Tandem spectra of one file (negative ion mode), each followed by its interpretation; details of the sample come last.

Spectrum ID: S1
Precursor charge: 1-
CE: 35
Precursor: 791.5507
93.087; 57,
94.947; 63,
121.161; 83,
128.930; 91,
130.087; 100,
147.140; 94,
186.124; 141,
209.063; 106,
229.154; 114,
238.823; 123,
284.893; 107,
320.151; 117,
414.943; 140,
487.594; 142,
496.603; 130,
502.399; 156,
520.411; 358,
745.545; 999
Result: Neutral losses: CH2O2 to 745.545. Formula: undetermined. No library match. RT = 161 s

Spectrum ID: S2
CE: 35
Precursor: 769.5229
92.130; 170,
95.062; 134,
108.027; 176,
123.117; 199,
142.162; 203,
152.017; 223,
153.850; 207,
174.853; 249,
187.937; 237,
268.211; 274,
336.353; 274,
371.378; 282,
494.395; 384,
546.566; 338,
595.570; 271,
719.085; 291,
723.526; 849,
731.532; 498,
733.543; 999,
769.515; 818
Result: Neutral losses: HCl to 733.543. Formula: undetermined. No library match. RT = 150 s

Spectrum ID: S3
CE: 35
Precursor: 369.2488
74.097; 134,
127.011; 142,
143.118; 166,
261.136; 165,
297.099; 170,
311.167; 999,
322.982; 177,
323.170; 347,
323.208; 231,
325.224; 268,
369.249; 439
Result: Formula: undetermined. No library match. The spectrum may be mixed. RT = 109 s

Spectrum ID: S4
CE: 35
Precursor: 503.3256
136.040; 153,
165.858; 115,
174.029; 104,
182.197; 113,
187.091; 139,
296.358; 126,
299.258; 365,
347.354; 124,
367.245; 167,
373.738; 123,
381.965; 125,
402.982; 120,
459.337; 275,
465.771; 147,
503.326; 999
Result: Tentative composition C26H47O9-. Another ion of the same compound would help confirm this. RT = 135 s

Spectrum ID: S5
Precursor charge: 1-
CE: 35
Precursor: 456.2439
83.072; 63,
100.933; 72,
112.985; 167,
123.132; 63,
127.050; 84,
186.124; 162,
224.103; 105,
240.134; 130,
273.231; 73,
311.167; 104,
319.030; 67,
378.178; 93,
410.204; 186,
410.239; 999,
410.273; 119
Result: Neutral losses: CH2O2 to 410.239, C2H6O to 410.204. Formula: undetermined. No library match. RT = 106 s

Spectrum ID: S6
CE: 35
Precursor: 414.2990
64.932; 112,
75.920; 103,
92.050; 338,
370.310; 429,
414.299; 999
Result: Tentative composition C26H40NO3-. RT = 136 s.
Peak formulas, by exact mass: 92.050 C6H6N-; 370.310 C25H40NO- (loss of CO2); 414.299 C26H40NO3- precursor

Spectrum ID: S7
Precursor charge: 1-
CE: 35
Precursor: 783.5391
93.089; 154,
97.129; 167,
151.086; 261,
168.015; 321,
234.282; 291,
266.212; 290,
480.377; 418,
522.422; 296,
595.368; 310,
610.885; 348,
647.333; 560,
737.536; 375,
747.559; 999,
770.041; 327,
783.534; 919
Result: Neutral losses: HCl to 747.559, CH2O2 to 737.536. Formula: undetermined. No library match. RT = 158 s

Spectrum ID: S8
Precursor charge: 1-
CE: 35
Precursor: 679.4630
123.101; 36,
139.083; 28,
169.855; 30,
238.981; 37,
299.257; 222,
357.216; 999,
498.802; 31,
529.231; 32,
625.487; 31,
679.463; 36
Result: Tentative formulas, best first: C36H63N4O8- 0.09. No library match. RT = 126 s

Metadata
Organism or sample type: Homo sapiens
Instrument: Obitrap ID-X Tribrid
Decomposition stage: Skeletonised
Material: tibial bone
Clinical group: deceased body donor
Time: 834 days post-mortem
Method: HILIC, negative ESI, metabolomics
Data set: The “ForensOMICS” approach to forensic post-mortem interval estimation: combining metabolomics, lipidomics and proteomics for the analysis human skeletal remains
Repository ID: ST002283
